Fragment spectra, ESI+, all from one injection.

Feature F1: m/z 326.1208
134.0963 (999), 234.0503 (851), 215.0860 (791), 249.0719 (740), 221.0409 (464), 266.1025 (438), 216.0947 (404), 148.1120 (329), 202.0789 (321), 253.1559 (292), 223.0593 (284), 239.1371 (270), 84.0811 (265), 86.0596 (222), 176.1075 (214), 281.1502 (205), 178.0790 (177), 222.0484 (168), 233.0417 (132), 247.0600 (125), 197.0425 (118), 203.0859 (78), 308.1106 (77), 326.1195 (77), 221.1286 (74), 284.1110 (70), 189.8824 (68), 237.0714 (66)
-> Small ions: 148.1120 C10H14N+, 134.0963 C9H12N+, 86.0596 C4H8NO+, 84.0811 C5H10N+. Elutes at 4.2 min.

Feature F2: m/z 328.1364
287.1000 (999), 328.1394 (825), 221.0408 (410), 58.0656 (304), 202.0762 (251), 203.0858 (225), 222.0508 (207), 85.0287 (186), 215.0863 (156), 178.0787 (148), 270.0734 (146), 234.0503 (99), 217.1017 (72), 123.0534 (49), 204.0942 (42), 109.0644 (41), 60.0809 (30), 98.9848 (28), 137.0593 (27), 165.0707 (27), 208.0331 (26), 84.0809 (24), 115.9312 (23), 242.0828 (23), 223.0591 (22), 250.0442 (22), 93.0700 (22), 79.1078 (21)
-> Small ions: 85.0287 C4H5O2+, 58.0656 C3H8N+. Elutes at 5.0 min.

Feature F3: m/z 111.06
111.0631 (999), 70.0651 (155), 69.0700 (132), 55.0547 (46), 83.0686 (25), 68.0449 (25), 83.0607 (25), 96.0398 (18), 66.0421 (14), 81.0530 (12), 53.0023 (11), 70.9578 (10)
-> Unassigned. Elutes at 8.8 min.

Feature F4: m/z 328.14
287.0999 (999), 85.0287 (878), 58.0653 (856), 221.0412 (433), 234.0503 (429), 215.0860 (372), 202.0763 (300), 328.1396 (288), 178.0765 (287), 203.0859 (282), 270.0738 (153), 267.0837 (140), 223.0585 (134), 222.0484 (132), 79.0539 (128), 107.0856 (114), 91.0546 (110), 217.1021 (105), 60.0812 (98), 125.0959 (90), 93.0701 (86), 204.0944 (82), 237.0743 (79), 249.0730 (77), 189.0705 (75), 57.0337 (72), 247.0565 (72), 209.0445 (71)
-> Small ions: 125.0959 C8H13O+, 107.0856 C8H11+, 93.0701 C7H9+, 91.0546 C7H7+, 85.0287 C4H5O2+, 79.0539 C6H7+, 60.0812 C3H10N+, 58.0653 C3H8N+, 57.0337 C3H5O+. Elutes at 7.0 min.

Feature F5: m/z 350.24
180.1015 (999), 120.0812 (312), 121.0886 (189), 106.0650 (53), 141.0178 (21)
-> Small ions: 120.0812 C8H10N+, 106.0650 C7H8N+. Elutes at 4.3 min.

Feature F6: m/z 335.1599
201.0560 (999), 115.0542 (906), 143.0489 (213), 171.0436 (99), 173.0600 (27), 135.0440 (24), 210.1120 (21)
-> Small ions: 143.0489 C10H7O+, 115.0542 C9H7+. Elutes at 4.1 min.

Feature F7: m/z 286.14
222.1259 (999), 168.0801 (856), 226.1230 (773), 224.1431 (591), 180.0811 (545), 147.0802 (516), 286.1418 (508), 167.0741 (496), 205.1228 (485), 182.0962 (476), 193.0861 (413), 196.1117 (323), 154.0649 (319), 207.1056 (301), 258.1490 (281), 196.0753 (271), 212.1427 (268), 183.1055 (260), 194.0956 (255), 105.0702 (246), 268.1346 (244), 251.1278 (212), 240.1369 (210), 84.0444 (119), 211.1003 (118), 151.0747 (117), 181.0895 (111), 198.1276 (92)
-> Small ions: 147.0802 C10H11O+, 105.0702 C8H9+, 84.0444 C4H6NO+. Elutes at 4.1 min.

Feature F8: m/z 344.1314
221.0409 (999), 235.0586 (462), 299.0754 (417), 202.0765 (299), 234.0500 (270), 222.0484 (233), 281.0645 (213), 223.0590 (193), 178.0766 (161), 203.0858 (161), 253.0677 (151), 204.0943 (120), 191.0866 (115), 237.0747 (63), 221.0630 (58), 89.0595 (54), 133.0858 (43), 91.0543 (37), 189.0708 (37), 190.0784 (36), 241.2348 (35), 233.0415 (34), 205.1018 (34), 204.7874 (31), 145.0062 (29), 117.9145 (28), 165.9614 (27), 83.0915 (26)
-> Small ions: 89.0595 C4H9O2+. Elutes at 6.9 min.

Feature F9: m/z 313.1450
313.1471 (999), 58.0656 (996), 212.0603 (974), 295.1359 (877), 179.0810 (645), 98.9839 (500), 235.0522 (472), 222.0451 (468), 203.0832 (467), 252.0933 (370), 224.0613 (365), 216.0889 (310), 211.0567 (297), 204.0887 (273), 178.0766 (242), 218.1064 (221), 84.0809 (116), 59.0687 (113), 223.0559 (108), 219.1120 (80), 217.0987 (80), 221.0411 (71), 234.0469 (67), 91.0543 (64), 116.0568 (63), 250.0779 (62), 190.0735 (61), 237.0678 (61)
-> Small ions: 91.0543 C7H7+, 84.0809 C5H10N+, 58.0656 C3H8N+. Elutes at 6.8 min.

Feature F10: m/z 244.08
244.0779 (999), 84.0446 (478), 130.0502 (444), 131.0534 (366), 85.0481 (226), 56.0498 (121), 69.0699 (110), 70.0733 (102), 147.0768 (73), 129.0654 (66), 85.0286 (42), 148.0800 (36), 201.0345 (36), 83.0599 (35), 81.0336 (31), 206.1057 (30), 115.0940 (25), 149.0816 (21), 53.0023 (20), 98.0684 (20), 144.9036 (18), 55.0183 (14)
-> Small ions: 130.0502 C5H8NO3+, 85.0286 C4H5O2+, 84.0446 C4H6NO+, 83.0599 C4H7N2+, 81.0336 C5H5O+, 69.0699 C5H9+, 56.0498 C3H6N+. Elutes at 5.2 min.

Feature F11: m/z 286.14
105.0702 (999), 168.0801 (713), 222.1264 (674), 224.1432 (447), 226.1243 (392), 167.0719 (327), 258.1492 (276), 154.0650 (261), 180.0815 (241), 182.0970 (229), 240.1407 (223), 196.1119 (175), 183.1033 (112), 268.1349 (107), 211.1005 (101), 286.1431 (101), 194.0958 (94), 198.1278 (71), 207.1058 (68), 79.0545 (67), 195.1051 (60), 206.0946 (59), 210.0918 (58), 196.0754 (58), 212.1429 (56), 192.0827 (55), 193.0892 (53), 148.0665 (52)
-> Small ions: 105.0702 C8H9+, 79.0545 C6H7+. Elutes at 3.6 min.

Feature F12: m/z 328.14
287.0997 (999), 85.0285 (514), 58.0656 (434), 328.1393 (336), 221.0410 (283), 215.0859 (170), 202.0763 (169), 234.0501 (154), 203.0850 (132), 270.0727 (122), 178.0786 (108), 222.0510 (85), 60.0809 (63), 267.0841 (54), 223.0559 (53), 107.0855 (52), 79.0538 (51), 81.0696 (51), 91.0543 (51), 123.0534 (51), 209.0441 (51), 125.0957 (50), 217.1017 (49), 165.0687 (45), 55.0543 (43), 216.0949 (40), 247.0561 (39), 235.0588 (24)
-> Small ions: 107.0855 C8H11+, 91.0543 C7H7+, 85.0285 C4H5O2+, 81.0696 C6H9+, 79.0538 C6H7+, 60.0809 C3H10N+, 58.0656 C3H8N+. Elutes at 4.7 min.

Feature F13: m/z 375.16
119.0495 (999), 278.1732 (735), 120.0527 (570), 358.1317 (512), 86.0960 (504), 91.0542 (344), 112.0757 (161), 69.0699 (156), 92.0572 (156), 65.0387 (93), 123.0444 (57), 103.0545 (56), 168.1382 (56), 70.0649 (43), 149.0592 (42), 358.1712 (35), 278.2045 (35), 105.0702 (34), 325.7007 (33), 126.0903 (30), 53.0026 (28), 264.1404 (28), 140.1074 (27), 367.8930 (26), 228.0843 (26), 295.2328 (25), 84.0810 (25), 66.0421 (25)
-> Small ions: 168.1382 C10H18NO+, 123.0444 C7H7O2+, 112.0757 C6H10NO+, 103.0545 C8H7+, 91.0542 C7H7+, 86.0960 C5H12N+, 69.0699 C5H9+, 65.0387 C5H5+. Elutes at 3.6 min.

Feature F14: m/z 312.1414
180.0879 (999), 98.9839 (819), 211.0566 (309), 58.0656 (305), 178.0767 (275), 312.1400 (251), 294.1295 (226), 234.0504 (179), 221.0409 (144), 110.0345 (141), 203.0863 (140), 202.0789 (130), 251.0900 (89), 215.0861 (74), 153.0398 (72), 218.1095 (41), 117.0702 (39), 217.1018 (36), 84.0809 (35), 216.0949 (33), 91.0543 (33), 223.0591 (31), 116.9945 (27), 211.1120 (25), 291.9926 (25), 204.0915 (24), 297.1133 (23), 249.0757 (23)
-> Small ions: 110.0345 C4H4N3O+, 58.0656 C3H8N+. Elutes at 8.3 min.

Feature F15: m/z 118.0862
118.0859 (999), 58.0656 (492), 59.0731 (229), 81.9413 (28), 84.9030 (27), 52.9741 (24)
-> Small ions: 58.0656 C3H8N+. Elutes at 0.1 min.

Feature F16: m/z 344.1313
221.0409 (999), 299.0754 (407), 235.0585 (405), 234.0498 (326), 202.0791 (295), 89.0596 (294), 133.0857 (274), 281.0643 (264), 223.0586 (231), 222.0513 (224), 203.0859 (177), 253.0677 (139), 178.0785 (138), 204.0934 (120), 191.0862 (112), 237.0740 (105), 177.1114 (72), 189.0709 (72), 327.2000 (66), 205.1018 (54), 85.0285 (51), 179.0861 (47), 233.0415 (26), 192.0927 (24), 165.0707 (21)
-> Small ions: 133.0857 C6H13O3+, 89.0596 C4H9O2+, 85.0285 C4H5O2+. Elutes at 4.4 min.

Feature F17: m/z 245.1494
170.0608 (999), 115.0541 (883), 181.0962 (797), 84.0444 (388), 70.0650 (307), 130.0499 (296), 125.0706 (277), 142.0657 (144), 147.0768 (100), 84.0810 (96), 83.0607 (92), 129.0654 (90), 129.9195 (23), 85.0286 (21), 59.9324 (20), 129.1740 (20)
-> Small ions: 147.0768 C5H11N2O3+, 130.0499 C5H8NO3+, 129.0654 C5H9N2O2+, 125.0706 C6H9N2O+, 84.0810 C5H10N+, 84.0444 C4H6NO+, 83.0607 C4H7N2+, 70.0650 C4H8N+. Elutes at 5.4 min.

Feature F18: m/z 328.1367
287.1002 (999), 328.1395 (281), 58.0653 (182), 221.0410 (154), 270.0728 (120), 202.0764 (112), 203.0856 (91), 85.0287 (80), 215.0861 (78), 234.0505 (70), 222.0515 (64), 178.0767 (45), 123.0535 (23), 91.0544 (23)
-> Small ions: 85.0287 C4H5O2+, 58.0653 C3H8N+. Elutes at 5.3 min.

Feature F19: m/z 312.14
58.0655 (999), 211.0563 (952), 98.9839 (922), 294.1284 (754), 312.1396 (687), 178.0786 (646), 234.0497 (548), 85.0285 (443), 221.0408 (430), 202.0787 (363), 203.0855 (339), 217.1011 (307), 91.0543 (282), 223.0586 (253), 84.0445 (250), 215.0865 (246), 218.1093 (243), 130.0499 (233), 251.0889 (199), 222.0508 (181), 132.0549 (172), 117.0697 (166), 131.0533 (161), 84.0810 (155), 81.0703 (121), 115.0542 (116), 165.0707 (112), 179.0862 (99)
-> Small ions: 130.0499 C5H8NO3+, 117.0697 C9H9+, 115.0542 C9H7+, 91.0543 C7H7+, 85.0285 C4H5O2+, 84.0810 C5H10N+, 84.0445 C4H6NO+, 81.0703 C6H9+, 58.0655 C3H8N+. Elutes at 5.9 min.

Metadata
Sample origin: Homo sapiens
MS platform: Q Exactive
Clinical group: resistant hypertension patients
Method: pHILIC, Q Exactive, positive mode MS/MS
Material: urine
Smoking: NonSmoker
Extract: chloroform/methanol/water (1:3:1)
Project: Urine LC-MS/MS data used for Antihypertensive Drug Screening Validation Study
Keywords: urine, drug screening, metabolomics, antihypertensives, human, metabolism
